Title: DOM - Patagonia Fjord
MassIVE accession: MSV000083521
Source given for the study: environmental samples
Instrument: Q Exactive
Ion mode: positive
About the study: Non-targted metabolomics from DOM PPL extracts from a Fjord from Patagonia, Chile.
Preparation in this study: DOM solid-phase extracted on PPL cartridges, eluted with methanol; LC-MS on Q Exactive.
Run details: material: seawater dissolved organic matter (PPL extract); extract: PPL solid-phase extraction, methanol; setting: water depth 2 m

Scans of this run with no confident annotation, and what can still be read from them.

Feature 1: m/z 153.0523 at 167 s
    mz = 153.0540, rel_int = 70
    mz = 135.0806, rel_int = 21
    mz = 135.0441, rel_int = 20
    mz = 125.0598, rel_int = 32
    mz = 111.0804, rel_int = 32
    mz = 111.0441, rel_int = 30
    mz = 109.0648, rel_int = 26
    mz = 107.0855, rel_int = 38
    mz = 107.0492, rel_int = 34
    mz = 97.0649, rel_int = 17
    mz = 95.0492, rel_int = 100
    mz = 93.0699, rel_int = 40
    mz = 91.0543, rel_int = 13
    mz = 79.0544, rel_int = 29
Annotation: Small ions: 111.0441 C6H7O2+, 97.0649 C6H9O+.

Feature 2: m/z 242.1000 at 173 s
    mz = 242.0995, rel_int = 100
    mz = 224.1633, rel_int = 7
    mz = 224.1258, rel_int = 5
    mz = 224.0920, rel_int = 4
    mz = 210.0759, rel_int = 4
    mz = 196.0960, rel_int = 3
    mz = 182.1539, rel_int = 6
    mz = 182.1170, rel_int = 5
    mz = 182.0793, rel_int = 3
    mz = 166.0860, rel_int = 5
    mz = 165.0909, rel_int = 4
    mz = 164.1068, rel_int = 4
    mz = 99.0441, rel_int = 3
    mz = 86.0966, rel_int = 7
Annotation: Ion formula probably C9H17NNaO5+.

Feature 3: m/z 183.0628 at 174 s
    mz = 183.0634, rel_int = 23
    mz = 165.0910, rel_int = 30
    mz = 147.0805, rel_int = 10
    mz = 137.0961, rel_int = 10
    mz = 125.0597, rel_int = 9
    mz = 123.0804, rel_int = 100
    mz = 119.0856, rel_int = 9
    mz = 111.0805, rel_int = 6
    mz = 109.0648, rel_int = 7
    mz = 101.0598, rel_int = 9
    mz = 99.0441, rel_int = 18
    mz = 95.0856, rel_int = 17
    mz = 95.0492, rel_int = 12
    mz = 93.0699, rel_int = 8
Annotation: Small ions: 111.0805 C7H11O+, 101.0598 C5H9O2+, 99.0441 C5H7O2+.

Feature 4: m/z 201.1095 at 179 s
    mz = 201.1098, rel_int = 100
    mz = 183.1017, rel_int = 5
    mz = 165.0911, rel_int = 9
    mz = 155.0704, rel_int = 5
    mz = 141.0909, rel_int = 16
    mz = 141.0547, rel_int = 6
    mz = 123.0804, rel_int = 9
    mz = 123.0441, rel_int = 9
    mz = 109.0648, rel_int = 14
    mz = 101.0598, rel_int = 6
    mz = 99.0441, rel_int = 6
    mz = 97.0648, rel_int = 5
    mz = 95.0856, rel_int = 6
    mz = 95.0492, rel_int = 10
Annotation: Ion formula probably C6H13N6O2+. This ion alone may not settle the call.

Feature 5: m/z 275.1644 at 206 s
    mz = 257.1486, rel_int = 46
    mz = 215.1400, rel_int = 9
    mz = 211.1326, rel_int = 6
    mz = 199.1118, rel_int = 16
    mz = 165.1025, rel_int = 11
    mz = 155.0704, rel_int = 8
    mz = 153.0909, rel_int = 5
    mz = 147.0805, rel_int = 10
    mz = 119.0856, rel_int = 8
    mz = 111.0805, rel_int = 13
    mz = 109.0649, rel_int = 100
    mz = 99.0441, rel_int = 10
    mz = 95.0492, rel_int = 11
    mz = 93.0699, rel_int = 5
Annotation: Small ions: 155.0704 C8H11O3+, 119.0856 C9H11+, 111.0805 C7H11O+, 109.0649 C7H9O+, 99.0441 C5H7O2+, 95.0492 C6H7O+.

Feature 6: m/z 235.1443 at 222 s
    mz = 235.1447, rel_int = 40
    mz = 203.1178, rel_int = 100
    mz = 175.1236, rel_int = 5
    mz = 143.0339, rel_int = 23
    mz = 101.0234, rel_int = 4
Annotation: Ion formula probably C13H19N2O2+.
Assigned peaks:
- m/z 175.1236 C11H15N2+ (loss of C2H4O2)
- m/z 203.1178 C12H15N2O+ (loss of CH4O)
- m/z 235.1447 C13H19N2O2+ precursor

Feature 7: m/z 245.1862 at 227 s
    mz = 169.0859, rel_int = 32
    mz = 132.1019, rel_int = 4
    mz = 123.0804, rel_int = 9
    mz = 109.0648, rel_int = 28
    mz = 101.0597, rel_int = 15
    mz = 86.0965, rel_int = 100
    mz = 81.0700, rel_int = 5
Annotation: [M+H]+ of C12H24N2O3; a weak lead is Leucylleucine, CC(C)CC(N)C(=O)NC(CC(C)C)C(=O)O or something close to it. Likely class: Carboxylic acids and derivatives.
Assigned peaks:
- m/z 81.0700 C6H9+
- m/z 86.0965 C5H12N+
- m/z 101.0597 C5H9O2+
- m/z 109.0648 C7H9O+
- m/z 132.1019 C6H14NO2+

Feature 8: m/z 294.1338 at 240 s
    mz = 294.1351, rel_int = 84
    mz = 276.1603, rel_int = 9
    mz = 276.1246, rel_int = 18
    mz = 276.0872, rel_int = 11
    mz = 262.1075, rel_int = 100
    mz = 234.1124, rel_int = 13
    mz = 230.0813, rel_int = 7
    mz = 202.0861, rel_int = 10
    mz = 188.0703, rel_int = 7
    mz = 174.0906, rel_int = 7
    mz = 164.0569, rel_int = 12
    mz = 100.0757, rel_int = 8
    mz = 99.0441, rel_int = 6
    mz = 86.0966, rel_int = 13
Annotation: Ion C15H20NO5+, likely [M+H]+ of C15H19NO5; structure open.
Assigned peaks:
- m/z 86.0966 C5H12N+
- m/z 99.0441 C5H7O2+
- m/z 100.0757 C5H10NO+
- m/z 174.0906 C11H12NO+
- m/z 188.0703 C11H10NO2+
- m/z 202.0861 C12H12NO2+ (loss of C3H8O3)
- m/z 230.0813 C13H12NO3+ (loss of C2H8O2)
- m/z 234.1124 C13H16NO3+ (loss of C2H4O2)
- m/z 262.1075 C14H16NO4+ (loss of CH4O)
- m/z 294.1351 C15H20NO5+ precursor

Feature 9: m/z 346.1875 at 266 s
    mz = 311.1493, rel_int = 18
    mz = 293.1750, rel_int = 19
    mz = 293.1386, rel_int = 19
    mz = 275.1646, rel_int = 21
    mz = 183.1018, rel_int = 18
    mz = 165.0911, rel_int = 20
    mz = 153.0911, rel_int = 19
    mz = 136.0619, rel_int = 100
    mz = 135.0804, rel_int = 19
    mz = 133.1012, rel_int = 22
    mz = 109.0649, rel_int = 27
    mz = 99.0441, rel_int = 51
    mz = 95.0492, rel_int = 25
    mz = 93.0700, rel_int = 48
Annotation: Precursor loses H2O + NH3 to 311.1493. Small ions: 165.0911 C10H13O2+, 153.0911 C9H13O2+, 136.0619 C5H6N5+, 109.0649 C7H9O+, 99.0441 C5H7O2+, 95.0492 C6H7O+, 93.0700 C7H9+. Formula candidates: C17H24N5O3+ (83% of fragment height).

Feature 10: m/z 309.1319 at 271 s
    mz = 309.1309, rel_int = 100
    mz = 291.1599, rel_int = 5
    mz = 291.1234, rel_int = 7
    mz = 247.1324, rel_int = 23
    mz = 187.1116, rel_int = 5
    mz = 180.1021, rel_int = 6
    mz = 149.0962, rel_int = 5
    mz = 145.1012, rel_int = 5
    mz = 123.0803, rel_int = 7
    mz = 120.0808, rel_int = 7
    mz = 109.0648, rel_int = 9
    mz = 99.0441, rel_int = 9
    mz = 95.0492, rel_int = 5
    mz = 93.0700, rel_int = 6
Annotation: Small ions: 145.1012 C11H13+, 120.0808 C8H10N+, 109.0648 C7H9O+, 99.0441 C5H7O2+, 95.0492 C6H7O+, 93.0700 C7H9+.

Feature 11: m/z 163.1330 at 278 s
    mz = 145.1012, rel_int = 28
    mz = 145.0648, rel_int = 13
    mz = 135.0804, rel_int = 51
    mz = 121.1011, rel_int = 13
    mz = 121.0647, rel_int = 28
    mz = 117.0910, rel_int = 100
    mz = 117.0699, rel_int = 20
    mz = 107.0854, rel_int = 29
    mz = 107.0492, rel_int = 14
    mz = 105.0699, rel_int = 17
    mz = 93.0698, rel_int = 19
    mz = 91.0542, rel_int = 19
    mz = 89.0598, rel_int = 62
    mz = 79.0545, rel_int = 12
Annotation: Ion C8H19O3+, likely [M+H]+ of C8H18O3; structure open.

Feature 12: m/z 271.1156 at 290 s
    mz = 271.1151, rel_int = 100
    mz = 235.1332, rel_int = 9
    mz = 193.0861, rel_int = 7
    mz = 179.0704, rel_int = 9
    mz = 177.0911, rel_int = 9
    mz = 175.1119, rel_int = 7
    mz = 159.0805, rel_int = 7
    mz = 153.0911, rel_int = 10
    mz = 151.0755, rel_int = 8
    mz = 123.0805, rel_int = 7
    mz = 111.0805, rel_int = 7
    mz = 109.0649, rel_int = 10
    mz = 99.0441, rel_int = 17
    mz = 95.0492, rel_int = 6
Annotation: Ion C11H20NaO6+, likely [M+Na]+ of C11H20O6; structure open. This ion alone may not settle the call.
Assigned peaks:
- m/z 95.0492 C6H7O+
- m/z 99.0441 C5H7O2+
- m/z 109.0649 C7H9O+
- m/z 111.0805 C7H11O+
- m/z 151.0755 C9H11O2+
- m/z 153.0911 C9H13O2+
- m/z 177.0911 C11H13O2+ (loss of H7NaO4)
- m/z 179.0704 C10H11O3+ (loss of CH9NaO3)
- m/z 193.0861 C11H13O3+ (loss of H7NaO3)
- m/z 271.1151 C11H20NaO6+ precursor

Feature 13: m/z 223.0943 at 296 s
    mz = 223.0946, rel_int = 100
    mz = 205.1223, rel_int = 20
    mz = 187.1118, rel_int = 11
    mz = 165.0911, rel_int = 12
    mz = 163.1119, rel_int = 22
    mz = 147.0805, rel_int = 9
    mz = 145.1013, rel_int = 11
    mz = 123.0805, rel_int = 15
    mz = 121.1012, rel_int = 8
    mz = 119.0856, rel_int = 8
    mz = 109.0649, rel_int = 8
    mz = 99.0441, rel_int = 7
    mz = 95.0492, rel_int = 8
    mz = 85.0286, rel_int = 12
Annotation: Ion C10H16NaO4+, likely [M+Na]+ of C10H16O4; structure open.
Assigned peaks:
- m/z 85.0286 C4H5O2+
- m/z 95.0492 C6H7O+
- m/z 99.0441 C5H7O2+
- m/z 109.0649 C7H9O+
- m/z 119.0856 C9H11+
- m/z 147.0805 C10H11O+ (loss of H5NaO3)
- m/z 165.0911 C10H13O2+ (loss of H3NaO2)
- m/z 223.0946 C10H16NaO4+ precursor

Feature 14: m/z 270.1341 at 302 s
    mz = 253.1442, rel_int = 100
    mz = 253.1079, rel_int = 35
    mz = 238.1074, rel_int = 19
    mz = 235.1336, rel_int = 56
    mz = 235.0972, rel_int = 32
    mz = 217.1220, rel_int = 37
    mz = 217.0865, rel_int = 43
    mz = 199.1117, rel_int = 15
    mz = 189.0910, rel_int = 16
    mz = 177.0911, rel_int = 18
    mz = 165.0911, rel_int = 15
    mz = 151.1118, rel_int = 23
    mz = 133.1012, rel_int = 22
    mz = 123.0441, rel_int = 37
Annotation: Ion C13H20NO5+, likely [M+NH4]+ of C13H16O5; structure open.
Assigned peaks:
- m/z 123.0441 C7H7O2+
- m/z 151.1118 C10H15O+
- m/z 165.0911 C10H13O2+
- m/z 177.0911 C11H13O2+ (loss of C2H7NO3)
- m/z 189.0910 C12H13O2+ (loss of CH7NO3)
- m/z 217.0865 C13H13O3+ (loss of 2 H2O + NH3)
- m/z 235.0972 C13H15O4+ (loss of H2O + NH3)
- m/z 238.1074 C12H16NO4+ (loss of CH4O)
- m/z 253.1079 C13H17O5+ (loss of NH3)

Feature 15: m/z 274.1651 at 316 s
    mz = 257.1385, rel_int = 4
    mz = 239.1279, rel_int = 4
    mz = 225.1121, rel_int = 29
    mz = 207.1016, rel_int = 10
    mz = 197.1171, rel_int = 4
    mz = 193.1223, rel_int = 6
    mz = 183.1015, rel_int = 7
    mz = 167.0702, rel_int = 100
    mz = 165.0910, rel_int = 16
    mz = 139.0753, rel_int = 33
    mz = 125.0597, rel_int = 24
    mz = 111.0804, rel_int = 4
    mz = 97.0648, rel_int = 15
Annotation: Ion C13H24NO5+, likely [M+NH4]+ of C13H20O5; structure open.
Assigned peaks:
- m/z 97.0648 C6H9O+
- m/z 111.0804 C7H11O+
- m/z 125.0597 C7H9O2+
- m/z 139.0753 C8H11O2+
- m/z 165.0910 C10H13O2+
- m/z 183.1015 C10H15O3+ (loss of C3H9NO2)
- m/z 193.1223 C12H17O2+ (loss of CH7NO3)
- m/z 197.1171 C11H17O3+ (loss of C2H7NO2)
- m/z 207.1016 C12H15O3+ (loss of CH9NO2)
- m/z 225.1121 C12H17O4+ (loss of CH7NO)
- m/z 239.1279 C13H19O4+ (loss of H2O + NH3)
- m/z 257.1385 C13H21O5+ (loss of NH3)
